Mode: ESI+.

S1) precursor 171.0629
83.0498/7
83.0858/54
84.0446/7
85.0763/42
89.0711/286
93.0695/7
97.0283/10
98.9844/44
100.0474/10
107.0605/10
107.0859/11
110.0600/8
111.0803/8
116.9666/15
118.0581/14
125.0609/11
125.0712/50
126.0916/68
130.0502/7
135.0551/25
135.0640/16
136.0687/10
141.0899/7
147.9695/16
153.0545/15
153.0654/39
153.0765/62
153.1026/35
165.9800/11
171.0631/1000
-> Low-mass fragments fit 125.0712 C6H9N2O+, 89.0711 C3H9N2O+. No formula scored well. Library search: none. Observed at 0.6 min.

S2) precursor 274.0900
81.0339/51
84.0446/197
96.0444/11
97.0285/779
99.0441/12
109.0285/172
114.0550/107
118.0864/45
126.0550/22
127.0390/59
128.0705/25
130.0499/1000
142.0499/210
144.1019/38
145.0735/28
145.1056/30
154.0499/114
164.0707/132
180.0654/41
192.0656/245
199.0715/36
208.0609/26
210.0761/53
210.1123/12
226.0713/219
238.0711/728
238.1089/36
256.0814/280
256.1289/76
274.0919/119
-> Ion formula probably C11H16NO7+. Observed at 0.6 min.
Assigned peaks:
81.0339 C5H5O+
84.0446 C4H6NO+
97.0285 C5H5O2+
109.0285 C6H5O2+
114.0550 C5H8NO2+
118.0864 C5H12NO2+
127.0390 C6H7O3+
130.0499 C5H8NO3+
142.0499 C6H8NO3+
154.0499 C7H8NO3+
164.0707 C9H10NO2+
180.0654 C9H10NO3+ loss of C2H6O4
192.0656 C10H10NO3+ loss of CH6O4
210.0761 C10H12NO4+ loss of CH2O2 + H2O
226.0713 C10H12NO5+ loss of CH4O2
238.0711 C11H12NO5+ loss of 2 H2O
256.0814 C11H14NO6+ loss of H2O
274.0919 C11H16NO7+ precursor

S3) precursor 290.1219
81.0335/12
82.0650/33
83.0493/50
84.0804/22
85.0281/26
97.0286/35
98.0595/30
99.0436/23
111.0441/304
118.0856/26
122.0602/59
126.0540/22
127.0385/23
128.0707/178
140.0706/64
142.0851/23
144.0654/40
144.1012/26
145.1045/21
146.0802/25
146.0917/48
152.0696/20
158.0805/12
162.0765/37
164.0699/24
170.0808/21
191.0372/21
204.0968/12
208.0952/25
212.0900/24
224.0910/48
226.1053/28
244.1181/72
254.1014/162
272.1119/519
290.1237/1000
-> Ion formula probably C12H20NO7+. Observed at 0.6 min.
Assigned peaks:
82.0650 C5H8N+
83.0493 C5H7O+
84.0804 C5H10N+
85.0281 C4H5O2+
97.0286 C5H5O2+
98.0595 C5H8NO+
99.0436 C5H7O2+
111.0441 C6H7O2+
118.0856 C5H12NO2+
122.0602 C7H8NO+
127.0385 C6H7O3+
128.0707 C6H10NO2+
140.0706 C7H10NO2+
144.0654 C6H10NO3+
144.1012 C7H14NO2+
162.0765 C6H12NO4+
164.0699 C9H10NO2+
224.0910 C11H14NO4+ loss of CH6O3
244.1181 C11H18NO5+ loss of CH2O2
254.1014 C12H16NO5+ loss of 2 H2O
272.1119 C12H18NO6+ loss of H2O
290.1237 C12H20NO7+ precursor

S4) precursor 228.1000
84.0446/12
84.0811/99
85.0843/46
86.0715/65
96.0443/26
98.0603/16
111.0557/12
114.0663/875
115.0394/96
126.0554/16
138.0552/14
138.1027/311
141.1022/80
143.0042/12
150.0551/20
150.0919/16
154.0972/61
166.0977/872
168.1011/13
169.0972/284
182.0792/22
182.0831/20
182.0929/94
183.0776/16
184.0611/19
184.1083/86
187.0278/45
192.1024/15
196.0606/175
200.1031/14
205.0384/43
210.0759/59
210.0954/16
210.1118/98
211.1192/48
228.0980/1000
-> C9H14N3O4+; most likely C9H13N3O4 as [M+H]+. No structure assigned. Observed at 0.7 min.
Assigned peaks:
84.0811 C5H10N+
86.0715 C3H8N3+
114.0663 C4H8N3O+
115.0394 C5H7O3+
138.1027 C7H12N3+ loss of C2H2O4
141.1022 C7H13N2O+ loss of C2HNO3
154.0972 C7H12N3O+ loss of C2H2O3
166.0977 C8H12N3O+ loss of CH2O3
169.0972 C8H13N2O2+ loss of CHNO2
182.0929 C8H12N3O2+ loss of CH2O2
184.1083 C8H14N3O2+ loss of CO2
228.0980 C9H14N3O4+ precursor

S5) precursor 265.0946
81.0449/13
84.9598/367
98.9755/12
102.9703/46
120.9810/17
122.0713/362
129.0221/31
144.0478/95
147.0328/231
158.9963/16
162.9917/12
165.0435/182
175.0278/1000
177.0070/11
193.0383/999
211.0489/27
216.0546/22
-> Ion formula probably C11H18KN2O3+. Another ion of the same compound would help confirm this. Observed at 0.7 min.
Assigned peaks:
102.9703 C3KN2+
147.0328 C6H8KN2+
165.0435 C6H10KN2O+
175.0278 C7H8KN2O+ loss of C4H10O2
193.0383 C7H10KN2O2+ loss of C4H8O

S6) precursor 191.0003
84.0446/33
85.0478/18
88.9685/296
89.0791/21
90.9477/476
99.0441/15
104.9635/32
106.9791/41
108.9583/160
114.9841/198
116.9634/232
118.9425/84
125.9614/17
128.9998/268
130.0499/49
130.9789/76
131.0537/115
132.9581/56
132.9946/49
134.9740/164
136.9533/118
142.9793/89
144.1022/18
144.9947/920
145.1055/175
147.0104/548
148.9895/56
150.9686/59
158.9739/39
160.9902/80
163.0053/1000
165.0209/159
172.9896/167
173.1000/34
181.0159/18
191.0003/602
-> Likely iron adduct ion: FeC5H11O4+. Observed at 0.7 min.

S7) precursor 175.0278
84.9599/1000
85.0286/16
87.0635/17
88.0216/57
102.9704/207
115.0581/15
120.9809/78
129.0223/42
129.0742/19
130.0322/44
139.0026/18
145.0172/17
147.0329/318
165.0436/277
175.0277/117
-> Likely calcium adduct ion: CaC5H11O4+. Observed at 0.8 min.

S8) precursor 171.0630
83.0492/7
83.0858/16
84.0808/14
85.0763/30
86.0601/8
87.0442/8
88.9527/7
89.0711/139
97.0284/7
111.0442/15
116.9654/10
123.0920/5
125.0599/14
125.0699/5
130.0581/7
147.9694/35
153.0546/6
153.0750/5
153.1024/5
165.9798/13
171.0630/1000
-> Low-mass fragments fit 97.0284 C5H5O2+, 89.0711 C3H9N2O+, 87.0442 C4H7O2+. No formula scored well. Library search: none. Observed at 0.9 min.

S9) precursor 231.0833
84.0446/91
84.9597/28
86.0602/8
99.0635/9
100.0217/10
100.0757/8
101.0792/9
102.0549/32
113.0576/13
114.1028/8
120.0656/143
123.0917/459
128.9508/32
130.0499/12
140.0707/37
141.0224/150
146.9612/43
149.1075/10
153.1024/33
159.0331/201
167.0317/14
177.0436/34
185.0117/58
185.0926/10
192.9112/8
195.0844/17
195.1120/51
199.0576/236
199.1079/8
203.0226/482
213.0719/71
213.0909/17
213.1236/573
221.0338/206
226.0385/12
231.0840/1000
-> Ion formula probably C8H16NaO6+. Another ion of the same compound would help confirm this. Some main peaks are unassigned, so the spectrum may be mixed. Observed at 0.9 min.

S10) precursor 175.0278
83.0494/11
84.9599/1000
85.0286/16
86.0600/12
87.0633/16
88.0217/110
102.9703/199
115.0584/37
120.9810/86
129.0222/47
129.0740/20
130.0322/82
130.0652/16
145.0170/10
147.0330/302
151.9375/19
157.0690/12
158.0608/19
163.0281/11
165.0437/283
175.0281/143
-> Likely calcium adduct ion: CaC5H11O4+. Observed at 0.9 min.

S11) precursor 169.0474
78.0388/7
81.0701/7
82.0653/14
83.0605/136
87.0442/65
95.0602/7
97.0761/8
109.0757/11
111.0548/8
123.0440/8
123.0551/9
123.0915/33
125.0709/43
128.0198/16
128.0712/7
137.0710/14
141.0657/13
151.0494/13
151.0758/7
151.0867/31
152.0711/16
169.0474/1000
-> Ion formula probably C6H10NaO4+. This scan alone may not settle the call. Observed at 0.9 min.

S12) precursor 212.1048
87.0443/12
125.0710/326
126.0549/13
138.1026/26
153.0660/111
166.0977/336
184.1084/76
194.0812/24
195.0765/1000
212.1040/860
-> C9H14N3O3+; most likely C9H13N3O3 as [M+H]+. No structure assigned. Class: Carboxylic acids and derivatives. Observed at 0.9 min.
Assigned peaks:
125.0710 C6H9N2O+ loss of C3H5NO2
153.0660 C7H9N2O2+ loss of C2H5NO
166.0977 C8H12N3O+ loss of CH2O2
184.1084 C8H14N3O2+ loss of CO
195.0765 C9H11N2O3+ loss of NH3
212.1040 C9H14N3O3+ precursor

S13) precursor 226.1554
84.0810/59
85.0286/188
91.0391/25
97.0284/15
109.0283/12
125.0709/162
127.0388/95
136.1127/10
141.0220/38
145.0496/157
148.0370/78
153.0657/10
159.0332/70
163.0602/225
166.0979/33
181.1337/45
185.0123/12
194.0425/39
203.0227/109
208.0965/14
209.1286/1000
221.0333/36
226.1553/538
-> Ion formula probably C11H20N3O2+. Class: Carboxylic acids and derivatives. Observed at 0.9 min.
Assigned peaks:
84.0810 C5H10N+
85.0286 C4H5O2+
125.0709 C6H9N2O+
181.1337 C10H17N2O+ loss of CH3NO
209.1286 C11H17N2O2+ loss of NH3
226.1553 C11H20N3O2+ precursor
Possible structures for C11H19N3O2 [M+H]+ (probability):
NCCCCC1NC(=O)C2CCCN2C1=O: 24%
something else: 76%

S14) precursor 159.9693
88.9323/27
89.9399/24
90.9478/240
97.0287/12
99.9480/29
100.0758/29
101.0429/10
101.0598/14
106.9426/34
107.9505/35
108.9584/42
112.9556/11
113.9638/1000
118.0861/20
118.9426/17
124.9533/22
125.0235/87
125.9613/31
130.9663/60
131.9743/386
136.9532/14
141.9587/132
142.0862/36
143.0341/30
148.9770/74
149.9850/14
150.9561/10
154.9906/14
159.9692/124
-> Reads as inorganic or metal-containing ion. Observed at 0.9 min.

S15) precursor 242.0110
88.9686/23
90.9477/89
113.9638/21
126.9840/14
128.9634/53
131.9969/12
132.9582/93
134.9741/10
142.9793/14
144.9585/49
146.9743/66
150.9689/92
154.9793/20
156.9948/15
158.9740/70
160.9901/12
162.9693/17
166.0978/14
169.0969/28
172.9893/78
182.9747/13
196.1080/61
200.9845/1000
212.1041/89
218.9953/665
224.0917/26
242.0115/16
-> Reads as inorganic or metal-containing ion. Observed at 0.9 min.

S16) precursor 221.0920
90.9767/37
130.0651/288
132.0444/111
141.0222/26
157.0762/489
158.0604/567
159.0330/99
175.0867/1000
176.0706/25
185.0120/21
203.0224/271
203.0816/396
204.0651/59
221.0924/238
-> Tentatively Oxindolylalanine, NC(CC1C(=O)Nc2ccccc21)C(=O)O (C11H12N2O3, [M+H]+). Observed at 0.9 min.
Assigned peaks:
130.0651 C9H8N+ loss of C2H5NO3
132.0444 C8H6NO+ loss of C3H7NO2
157.0762 C10H9N2+ loss of CH2O2 + H2O
158.0604 C10H8NO+ loss of CH5NO2
175.0867 C10H11N2O+ loss of CH2O2
203.0816 C11H11N2O2+ loss of H2O
204.0651 C11H10NO3+ loss of NH3
221.0924 C11H13N2O3+ precursor
Possible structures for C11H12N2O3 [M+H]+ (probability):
Oxindolylalanine, NC(CC1C(=O)Nc2ccccc21)C(=O)O: 62%
O=C(O)C1CC2c3ccccc3NOC2N1: 4%
2-(3-amino-2-oxo-3,4-dihydro-1H-quinolin-4-yl)acetic acid, NC1C(=O)Nc2ccccc2C1CC(=O)O: 4%
O=C(O)C1CC2(O)c3ccccc3NC2N1: 3%
something else: 27%

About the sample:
Species: Fusarium culmorum
Acquired on: Q-Exactive
Preparation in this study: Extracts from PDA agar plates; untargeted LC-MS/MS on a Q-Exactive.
Treatment: monoculture
Medium: PDA agar
Project: Fusarium - Serratia Interaction
Tags: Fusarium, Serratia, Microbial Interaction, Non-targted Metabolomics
